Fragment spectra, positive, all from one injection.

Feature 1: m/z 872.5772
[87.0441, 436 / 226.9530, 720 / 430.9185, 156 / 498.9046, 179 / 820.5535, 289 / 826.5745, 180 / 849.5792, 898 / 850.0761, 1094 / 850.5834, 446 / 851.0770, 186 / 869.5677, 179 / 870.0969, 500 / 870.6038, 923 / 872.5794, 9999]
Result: Losses from the precursor: CH2O2 to 826.5745. Small ions: 87.0441 C4H7O2+. RT = 9.3 min

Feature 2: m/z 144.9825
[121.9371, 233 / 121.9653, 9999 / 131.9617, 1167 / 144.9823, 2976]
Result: Likely inorganic or metal-containing ion. RT = 9.5 min

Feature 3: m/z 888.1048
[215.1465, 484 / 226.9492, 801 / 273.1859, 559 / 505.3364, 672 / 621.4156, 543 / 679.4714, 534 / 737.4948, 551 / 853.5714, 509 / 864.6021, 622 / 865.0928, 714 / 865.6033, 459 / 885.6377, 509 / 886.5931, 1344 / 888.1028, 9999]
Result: Unassigned. RT = 9.3 min

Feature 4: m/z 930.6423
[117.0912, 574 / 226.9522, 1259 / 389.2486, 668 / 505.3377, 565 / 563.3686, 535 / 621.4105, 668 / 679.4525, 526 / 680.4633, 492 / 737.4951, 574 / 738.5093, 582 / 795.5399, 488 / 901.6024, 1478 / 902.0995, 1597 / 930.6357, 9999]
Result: Small ions: 117.0912 C6H13O2+. RT = 9.5 min

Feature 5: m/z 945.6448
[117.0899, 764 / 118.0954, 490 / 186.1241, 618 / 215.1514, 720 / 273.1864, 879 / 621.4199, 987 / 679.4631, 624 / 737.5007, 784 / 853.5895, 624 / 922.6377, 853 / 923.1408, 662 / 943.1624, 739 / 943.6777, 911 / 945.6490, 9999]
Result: Not annotated. RT = 9.7 min

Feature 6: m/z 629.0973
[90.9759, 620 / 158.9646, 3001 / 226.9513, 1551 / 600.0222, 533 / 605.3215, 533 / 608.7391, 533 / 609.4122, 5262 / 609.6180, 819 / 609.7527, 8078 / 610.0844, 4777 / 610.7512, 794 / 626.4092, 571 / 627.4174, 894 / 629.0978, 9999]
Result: Likely inorganic or metal-containing ion. This scan alone may not settle the call. RT = 9.4 min

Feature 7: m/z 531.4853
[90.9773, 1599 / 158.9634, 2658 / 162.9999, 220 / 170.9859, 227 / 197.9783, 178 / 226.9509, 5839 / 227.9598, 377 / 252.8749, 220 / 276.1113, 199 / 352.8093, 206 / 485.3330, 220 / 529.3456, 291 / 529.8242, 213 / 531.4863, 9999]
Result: Ion formula C32H64N2NaO2+; adduct and structure open. This ion alone may not settle the call. RT = 9.7 min

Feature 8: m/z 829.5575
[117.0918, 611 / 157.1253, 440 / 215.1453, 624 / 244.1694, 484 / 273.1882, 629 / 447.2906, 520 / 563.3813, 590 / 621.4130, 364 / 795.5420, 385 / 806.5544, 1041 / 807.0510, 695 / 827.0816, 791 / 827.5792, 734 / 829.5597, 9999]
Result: Small ions: 117.0918 C6H13O2+. RT = 9.0 min

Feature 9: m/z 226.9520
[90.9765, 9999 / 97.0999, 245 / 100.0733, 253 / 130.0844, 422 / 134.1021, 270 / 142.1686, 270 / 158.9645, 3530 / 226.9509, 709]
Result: Reads as salt cluster ion (C3HO4F3Na3+). RT = 9.9 min

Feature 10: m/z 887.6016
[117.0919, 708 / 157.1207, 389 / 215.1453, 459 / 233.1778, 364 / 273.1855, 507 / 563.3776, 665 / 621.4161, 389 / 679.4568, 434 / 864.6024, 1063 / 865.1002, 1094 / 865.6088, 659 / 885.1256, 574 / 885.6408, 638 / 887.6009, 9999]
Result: Unassigned. RT = 9.3 min

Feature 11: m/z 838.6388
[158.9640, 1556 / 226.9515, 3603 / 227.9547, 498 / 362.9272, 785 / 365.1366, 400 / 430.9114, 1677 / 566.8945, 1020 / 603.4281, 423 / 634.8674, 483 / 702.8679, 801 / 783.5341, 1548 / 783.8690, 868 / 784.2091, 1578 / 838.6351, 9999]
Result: Ion formula probably C46H89NNaO10+. This ion alone may not settle the call. Much of the strong signal is not assigned to this ion. RT = 9.9 min

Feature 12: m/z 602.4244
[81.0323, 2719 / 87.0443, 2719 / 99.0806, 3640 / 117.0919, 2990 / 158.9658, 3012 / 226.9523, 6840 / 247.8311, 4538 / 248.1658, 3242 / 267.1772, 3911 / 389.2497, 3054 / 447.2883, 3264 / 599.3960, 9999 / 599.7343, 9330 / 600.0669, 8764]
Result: Small ions: 99.0806 C6H11O+, 87.0443 C4H7O2+. RT = 9.4 min

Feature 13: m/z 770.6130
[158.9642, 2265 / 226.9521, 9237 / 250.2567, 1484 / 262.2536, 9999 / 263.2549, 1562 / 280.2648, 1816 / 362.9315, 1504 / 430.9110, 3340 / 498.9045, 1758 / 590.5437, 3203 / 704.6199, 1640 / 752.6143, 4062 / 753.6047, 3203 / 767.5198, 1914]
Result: Likely the lipid HexCer 38:2;O3 (C44H83NO9, [M+H]+). Much of the strong signal is not assigned to this ion. RT = 9.7 min

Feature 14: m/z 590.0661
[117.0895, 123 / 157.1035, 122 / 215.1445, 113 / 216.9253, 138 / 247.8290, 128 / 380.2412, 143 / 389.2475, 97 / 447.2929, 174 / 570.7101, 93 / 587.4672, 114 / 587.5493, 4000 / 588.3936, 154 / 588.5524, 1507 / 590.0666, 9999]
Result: Likely inorganic or metal-containing ion. This scan alone may not settle the call. RT = 9.1 min

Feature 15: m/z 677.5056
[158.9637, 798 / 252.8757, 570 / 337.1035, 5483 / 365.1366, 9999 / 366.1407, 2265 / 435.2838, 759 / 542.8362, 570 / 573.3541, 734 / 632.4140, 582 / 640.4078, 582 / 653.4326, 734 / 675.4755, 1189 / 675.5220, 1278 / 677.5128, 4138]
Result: Ion formula probably C37H70N2NaO7+. This scan alone may not settle the call. RT = 9.4 min

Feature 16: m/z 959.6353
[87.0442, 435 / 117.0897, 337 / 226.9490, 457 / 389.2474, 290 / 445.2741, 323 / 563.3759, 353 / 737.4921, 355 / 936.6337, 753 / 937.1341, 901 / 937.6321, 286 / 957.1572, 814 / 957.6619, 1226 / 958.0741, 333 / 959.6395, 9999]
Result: Small ions: 87.0442 C4H7O2+. RT = 9.8 min

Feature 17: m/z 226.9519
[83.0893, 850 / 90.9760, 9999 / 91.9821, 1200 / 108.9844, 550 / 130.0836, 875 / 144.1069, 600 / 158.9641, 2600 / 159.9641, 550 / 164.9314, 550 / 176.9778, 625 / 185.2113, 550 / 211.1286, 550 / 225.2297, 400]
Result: Reads as salt cluster ion (C3HO4F3Na3+). RT = 9.0 min

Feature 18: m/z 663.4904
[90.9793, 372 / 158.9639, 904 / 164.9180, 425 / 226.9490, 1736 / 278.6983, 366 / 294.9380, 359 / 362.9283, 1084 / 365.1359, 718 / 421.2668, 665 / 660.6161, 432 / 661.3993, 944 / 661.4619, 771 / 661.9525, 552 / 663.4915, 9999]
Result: Ion formula probably C36H68N2NaO7+. This scan alone may not settle the call. RT = 9.2 min

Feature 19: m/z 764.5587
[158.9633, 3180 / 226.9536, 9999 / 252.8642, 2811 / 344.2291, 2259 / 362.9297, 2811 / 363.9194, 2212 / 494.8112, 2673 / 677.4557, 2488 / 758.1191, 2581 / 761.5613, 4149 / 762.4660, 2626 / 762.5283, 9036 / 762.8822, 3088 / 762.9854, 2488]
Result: Ion formula probably C44H79NO7P+. RT = 9.0 min

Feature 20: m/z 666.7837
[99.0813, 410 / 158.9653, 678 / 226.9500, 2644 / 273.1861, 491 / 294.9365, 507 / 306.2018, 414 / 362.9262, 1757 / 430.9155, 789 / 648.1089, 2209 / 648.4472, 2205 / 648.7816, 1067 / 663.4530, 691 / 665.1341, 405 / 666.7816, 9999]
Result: Likely inorganic or metal-containing ion. This scan alone may not settle the call. RT = 9.9 min

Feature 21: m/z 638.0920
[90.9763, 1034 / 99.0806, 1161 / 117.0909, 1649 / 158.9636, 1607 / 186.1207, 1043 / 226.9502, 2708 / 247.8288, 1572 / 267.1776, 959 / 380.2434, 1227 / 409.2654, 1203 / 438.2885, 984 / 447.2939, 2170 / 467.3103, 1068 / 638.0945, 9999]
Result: Small ions: 117.0909 C6H13O2+, 99.0806 C6H11O+. RT = 9.7 min

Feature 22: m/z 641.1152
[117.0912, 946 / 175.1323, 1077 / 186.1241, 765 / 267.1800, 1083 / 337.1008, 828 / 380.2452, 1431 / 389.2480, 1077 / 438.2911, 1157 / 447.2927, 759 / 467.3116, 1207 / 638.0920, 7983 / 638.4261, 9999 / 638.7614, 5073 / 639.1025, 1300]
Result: Ion formula probably C30H25O16+. This scan alone may not settle the call. Much of the strong signal is not assigned to this ion. RT = 9.7 min

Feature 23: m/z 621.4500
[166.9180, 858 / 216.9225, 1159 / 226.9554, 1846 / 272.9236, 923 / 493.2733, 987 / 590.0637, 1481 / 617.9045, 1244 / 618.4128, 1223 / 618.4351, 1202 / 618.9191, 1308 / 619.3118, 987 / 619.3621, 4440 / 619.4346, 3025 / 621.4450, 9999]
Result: Ion formula probably C38H62NaO5+. This ion alone may not settle the call. RT = 9.2 min

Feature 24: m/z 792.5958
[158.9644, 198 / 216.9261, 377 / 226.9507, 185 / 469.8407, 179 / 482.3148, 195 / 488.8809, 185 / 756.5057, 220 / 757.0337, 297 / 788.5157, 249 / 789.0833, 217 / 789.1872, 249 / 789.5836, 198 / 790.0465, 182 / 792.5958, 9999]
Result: Ion formula C44H83NNaO9+; adduct and structure open. This ion alone may not settle the call. RT = 9.6 min

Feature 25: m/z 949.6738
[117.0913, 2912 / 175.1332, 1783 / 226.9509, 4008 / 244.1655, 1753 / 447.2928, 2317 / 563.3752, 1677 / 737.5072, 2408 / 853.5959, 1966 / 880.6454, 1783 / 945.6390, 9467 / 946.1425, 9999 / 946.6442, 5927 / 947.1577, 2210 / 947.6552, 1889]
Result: Small ions: 117.0913 C6H13O2+. RT = 9.8 min

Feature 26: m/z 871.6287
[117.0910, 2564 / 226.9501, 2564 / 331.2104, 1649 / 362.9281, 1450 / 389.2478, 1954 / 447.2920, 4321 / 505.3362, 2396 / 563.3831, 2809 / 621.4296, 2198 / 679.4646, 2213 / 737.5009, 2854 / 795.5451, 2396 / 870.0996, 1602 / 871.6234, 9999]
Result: Small ions: 117.0910 C6H13O2+. RT = 9.1 min

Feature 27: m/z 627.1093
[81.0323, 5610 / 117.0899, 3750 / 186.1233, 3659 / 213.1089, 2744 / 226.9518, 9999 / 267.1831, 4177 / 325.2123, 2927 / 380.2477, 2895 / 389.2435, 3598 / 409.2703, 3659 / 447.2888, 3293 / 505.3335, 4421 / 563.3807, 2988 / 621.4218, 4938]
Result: Ion formula probably C20H29N4O15P2+. RT = 9.5 min

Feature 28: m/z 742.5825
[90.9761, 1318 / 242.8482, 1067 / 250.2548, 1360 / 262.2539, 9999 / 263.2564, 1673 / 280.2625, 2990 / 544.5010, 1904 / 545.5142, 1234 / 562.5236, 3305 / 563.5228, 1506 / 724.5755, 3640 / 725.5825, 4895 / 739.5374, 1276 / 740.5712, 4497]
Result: Likely formula C42H79NO9 ([M+H]+, ion C42H80NO9+). This scan alone may not settle the call. RT = 9.0 min.
Assigned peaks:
262.2539 C18H32N+
280.2625 C18H34NO+
544.5010 C40H64+•
545.5142 C33H69O5+
724.5755 C42H78NO8+ loss of H2O
725.5825 C42H79NO8+•

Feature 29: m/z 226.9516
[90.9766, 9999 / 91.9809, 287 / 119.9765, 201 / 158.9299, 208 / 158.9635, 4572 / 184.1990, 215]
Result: Likely inorganic or metal-containing ion. RT = 9.4 min

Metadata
Organism or sample type: Homo sapiens
Acquired on: maXis
Run details: material: feces
Study: Danone fermentation study
Repository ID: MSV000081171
